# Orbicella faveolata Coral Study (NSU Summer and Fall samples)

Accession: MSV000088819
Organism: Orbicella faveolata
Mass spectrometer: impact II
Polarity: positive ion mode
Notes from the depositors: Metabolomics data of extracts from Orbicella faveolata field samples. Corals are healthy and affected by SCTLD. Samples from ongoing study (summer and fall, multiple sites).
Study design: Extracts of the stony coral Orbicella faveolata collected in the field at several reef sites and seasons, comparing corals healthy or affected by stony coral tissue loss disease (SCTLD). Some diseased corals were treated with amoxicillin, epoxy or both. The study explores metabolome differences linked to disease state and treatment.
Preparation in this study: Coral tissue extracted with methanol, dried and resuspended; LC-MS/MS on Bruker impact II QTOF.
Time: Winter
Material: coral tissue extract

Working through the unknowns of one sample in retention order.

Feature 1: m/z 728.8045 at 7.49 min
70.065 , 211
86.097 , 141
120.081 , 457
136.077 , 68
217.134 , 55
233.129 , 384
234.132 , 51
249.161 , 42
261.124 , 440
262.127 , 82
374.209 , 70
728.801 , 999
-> Low-mass fragments fit 120.081 C8H10N+, 86.097 C5H12N+, 70.065 C4H8N+. Commonly read as 120.081 (phenylalanine immonium), 86.097 (leucine or isoleucine immonium), 70.065 (proline immonium), though other structures fit.

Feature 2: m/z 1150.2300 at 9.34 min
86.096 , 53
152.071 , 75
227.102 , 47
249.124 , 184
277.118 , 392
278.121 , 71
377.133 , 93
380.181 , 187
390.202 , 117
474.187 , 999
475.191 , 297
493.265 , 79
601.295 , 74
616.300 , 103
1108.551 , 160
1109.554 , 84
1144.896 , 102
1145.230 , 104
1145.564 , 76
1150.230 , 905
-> Low-mass fragments fit 152.071 C8H10NO2+, 86.096 C5H12N+.

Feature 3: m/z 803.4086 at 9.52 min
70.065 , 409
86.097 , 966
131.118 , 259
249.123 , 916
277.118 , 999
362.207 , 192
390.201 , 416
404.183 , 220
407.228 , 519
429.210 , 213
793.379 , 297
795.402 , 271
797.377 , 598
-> Low-mass fragments fit 131.118 C6H15N2O+, 86.097 C5H12N+, 70.065 C4H8N+. Commonly read as 86.097 (leucine or isoleucine immonium), 70.065 (proline immonium), though other structures fit.

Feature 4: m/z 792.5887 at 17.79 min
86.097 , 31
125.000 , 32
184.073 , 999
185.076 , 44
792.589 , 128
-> Probably PC O-38:6, C46H82NO7P, as [M+H]+.
Assigned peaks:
792.589 = C46H83NO7P+ (precursor)
184.073 = C5H15NO4P+

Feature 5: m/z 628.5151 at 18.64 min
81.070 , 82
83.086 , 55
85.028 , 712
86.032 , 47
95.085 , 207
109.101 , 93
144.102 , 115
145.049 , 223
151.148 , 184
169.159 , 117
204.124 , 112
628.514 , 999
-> Low-mass fragments fit 169.159 C11H21O+, 151.148 C11H19+, 144.102 C7H14NO2+, 109.101 C8H13+, 95.085 C7H11+, 85.028 C4H5O2+, 81.070 C6H9+.

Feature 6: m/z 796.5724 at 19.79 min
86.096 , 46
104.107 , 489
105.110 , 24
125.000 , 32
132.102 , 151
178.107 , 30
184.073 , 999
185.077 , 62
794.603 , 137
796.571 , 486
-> Low-mass fragments fit 132.102 C6H14NO2+, 104.107 C5H14NO+. Commonly read as 104.107 (choline), though other structures fit.

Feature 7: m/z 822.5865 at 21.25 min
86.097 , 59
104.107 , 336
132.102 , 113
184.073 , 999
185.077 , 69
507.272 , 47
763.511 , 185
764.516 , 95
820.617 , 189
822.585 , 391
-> Precursor loses C3H9N to 763.511. Low-mass fragments fit 132.102 C6H14NO2+, 104.107 C5H14NO+, 86.097 C5H12N+. Commonly read as 104.107 (choline), though other structures fit.
